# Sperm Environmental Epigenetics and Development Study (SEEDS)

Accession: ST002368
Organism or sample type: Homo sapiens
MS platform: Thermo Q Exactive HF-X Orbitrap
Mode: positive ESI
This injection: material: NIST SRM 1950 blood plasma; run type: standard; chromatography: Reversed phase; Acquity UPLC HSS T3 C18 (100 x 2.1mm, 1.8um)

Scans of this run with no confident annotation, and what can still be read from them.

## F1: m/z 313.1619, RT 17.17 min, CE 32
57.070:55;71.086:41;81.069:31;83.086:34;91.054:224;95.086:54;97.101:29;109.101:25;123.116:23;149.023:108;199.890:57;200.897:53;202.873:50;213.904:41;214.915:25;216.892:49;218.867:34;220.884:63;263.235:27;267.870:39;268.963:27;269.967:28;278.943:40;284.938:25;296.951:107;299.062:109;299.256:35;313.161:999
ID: Best ion formula, uncertain: C14H26NaO6+. The call may need more than this one scan. The spectrum may be mixed.

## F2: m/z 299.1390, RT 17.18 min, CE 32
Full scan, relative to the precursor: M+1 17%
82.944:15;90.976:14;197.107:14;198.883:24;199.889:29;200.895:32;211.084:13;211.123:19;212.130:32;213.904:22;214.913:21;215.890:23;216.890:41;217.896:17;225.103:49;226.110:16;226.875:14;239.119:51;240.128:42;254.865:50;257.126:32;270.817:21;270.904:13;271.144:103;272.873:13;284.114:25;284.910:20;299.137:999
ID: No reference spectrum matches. No formula scored well. Losses from the precursor: CO to 271.144, C2H4O2 to 239.119.

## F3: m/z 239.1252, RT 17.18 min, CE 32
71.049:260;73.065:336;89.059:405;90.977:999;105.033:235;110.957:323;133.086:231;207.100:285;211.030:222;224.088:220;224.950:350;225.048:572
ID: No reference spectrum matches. No formula scored well. By mass alone: 133.086 C6H13O3+, 89.059 C4H9O2+, 73.065 C4H9O+, 71.049 C4H7O+. Commonly read as 133.086 (polyethylene glycol unit), 89.059 (polyethylene glycol unit), though other structures fit. The spectrum may be mixed.

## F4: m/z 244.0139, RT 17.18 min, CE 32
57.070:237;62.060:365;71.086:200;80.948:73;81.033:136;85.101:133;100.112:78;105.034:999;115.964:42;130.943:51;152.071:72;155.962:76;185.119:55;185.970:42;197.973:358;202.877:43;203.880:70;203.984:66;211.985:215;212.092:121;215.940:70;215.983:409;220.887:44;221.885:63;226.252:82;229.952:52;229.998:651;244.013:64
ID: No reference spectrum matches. Formula candidates: C5H12NO6P2+ (score 0.09, explains 51%). Losses from the precursor: C2H4 to 215.983, C2H6O to 197.973. By mass alone: 62.060 C2H8NO+. The spectrum may be mixed.

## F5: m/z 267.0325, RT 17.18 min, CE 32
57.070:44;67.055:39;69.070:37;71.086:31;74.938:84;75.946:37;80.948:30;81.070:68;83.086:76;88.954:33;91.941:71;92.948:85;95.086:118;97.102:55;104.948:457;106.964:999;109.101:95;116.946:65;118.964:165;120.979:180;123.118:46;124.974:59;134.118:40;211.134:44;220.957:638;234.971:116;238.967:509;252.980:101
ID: Likely inorganic or metal-containing ion. Estimated probability 0.80. The spectrum may be mixed.

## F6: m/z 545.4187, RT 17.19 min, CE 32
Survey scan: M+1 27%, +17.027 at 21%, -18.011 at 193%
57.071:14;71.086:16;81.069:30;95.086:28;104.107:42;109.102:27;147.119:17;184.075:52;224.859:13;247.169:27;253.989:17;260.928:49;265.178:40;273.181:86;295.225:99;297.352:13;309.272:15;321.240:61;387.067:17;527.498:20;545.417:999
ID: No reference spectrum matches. No formula scored well. By mass alone: 109.102 C8H13+, 104.107 C5H14NO+, 95.086 C7H11+, 71.086 C5H11+. Commonly read as 104.107 (choline), though other structures fit.

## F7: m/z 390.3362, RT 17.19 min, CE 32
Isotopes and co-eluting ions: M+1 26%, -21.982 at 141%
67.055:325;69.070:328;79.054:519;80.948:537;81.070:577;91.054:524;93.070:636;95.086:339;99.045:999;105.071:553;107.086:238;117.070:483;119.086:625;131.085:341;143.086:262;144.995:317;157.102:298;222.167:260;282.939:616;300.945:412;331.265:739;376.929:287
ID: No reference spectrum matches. No formula scored well. By mass alone: 157.102 C12H13+, 131.085 C10H11+, 119.086 C9H11+, 117.070 C9H9+, 107.086 C8H11+, 99.045 C5H7O2+, 95.086 C7H11+, 93.070 C7H9+, 91.054 C7H7+, 81.070 C6H9+, 79.054 C6H7+, 69.070 C5H9+, 67.055 C5H7+. Commonly read as 91.054 (benzyl or tropylium), though other structures fit.

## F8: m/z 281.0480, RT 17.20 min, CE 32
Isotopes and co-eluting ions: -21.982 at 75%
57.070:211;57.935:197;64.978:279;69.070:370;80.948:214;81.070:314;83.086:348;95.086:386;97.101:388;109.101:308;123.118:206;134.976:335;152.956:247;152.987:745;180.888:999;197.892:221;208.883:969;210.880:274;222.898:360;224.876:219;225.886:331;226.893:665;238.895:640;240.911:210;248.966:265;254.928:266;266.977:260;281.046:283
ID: Likely inorganic or metal-containing ion. Estimated probability 0.80.

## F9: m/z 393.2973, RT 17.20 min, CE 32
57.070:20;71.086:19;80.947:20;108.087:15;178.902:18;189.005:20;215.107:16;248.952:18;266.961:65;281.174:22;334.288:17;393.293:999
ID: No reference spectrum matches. No formula scored well. By mass alone: 71.086 C5H11+, 57.070 C4H9+. The spectrum may be mixed.

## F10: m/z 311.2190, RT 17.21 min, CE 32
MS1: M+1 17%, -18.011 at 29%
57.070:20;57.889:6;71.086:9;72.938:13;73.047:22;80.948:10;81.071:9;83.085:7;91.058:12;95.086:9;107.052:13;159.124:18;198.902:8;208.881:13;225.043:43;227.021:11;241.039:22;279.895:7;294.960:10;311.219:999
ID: Reads as magnesium adduct ion (MgC18H32ONa+). Estimated probability 0.97.

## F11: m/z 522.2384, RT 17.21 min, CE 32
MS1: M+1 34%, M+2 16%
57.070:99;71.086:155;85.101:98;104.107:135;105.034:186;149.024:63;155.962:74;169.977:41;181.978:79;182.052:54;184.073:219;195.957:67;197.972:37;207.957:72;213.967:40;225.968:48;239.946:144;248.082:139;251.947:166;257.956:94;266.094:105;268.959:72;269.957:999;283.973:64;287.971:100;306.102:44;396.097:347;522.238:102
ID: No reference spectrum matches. No formula scored well. By mass alone: 104.107 C5H14NO+, 85.101 C6H13+, 71.086 C5H11+, 57.070 C4H9+.

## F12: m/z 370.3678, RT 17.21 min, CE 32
57.070:31;69.070:18;71.085:22;80.948:24;81.070:12;83.086:10;84.937:12;85.101:11;95.086:13;109.101:12;184.072:12;202.874:83;218.867:36;220.885:37;292.925:14;304.940:76;310.933:39;311.294:999 "C20H39O2+ (C3H9N lost)";322.952:92;324.947:22;328.942:14;335.391:11;338.189:18;339.195:16;340.965:12;342.893:12;357.208:14;370.367:581 "C23H48NO2+ precursor"
ID: Tentatively Choline stearate, CCCCCCCCCCCCCCCCCC(=O)OCC[N+](C)(C)C or a related isomer (C23H48NO2, [M]+). Class: Organonitrogen compounds. Estimated probability 0.53. The spectrum may be mixed.
Possible structures for C23H48NO2 [M]+ (probability): Choline stearate, CCCCCCCCCCCCCCCCCC(=O)OCC[N+](C)(C)C: 0.45; none of these: 0.55

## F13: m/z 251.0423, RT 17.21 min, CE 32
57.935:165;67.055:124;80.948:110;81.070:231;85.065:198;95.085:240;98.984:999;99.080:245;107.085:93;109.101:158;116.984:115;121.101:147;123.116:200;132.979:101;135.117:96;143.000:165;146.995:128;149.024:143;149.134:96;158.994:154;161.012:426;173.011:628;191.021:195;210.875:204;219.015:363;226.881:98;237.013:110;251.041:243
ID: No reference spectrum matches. No formula scored well. Losses from the precursor: CH4O to 219.015. By mass alone: 99.080 C6H11O+, 85.065 C5H9O+, 67.055 C5H7+. The spectrum may be mixed.

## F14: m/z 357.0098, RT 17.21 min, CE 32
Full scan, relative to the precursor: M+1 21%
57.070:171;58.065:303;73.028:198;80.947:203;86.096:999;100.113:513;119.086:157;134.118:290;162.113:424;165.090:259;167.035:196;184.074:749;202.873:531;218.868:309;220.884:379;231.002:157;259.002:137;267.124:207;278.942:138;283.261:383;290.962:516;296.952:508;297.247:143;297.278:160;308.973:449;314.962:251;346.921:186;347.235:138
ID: Likely inorganic or metal-containing ion. Estimated probability 0.80.

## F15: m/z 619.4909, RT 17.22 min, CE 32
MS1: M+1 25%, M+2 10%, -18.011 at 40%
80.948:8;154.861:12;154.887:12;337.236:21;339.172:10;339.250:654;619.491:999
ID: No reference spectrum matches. Formula candidates: C36H68NaO6+ (score 0.19, explains 77%).
